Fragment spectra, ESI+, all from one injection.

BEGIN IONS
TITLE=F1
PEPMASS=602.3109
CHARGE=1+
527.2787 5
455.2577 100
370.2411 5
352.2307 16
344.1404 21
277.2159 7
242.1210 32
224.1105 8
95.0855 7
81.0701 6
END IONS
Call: Tentative composition C28H48N3O9S+. This scan alone may not settle the call. Retention 4.1 min.
Annotated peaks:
81.0701 C6H9+
95.0855 C7H11+
224.1105 C12H18NOS+
242.1210 C12H20NO2S+
277.2159 C18H29O2+
344.1404 C15H24N2O5S+•
352.2307 C20H34NO2S+
370.2411 C20H36NO3S+
455.2577 C23H39N2O5S+
527.2787 C26H43N2O7S+

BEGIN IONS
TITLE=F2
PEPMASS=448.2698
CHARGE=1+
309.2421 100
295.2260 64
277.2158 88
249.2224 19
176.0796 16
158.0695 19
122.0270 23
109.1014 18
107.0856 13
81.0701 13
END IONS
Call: Tentative composition C22H42NO6S+. Retention 4.1 min.
Annotated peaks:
81.0701 C6H9+
107.0856 C8H11+
109.1014 C8H13+
122.0270 C3H8NO2S+
249.2224 C17H29O+
277.2158 C18H29O2+
295.2260 C18H31O3+
309.2421 C19H33O3+

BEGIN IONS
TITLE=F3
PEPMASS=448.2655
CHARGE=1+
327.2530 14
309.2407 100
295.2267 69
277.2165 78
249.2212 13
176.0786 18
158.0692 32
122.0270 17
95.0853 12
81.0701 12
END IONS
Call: Small ions: 95.0853 C7H11+, 81.0701 C6H9+. Candidate ion formulas, none certain: C20H38N3O8+ (score 0.15, explains 76%). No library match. Retention 4.1 min.

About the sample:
Organism or sample type: Zea mays, Bacillus subtilis
Acquired on: Q-Exactive
Preparation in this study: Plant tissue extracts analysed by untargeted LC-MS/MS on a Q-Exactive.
Sample metadata: time: time point T4; material: seed
Dataset: Corn Time Laps II
Repository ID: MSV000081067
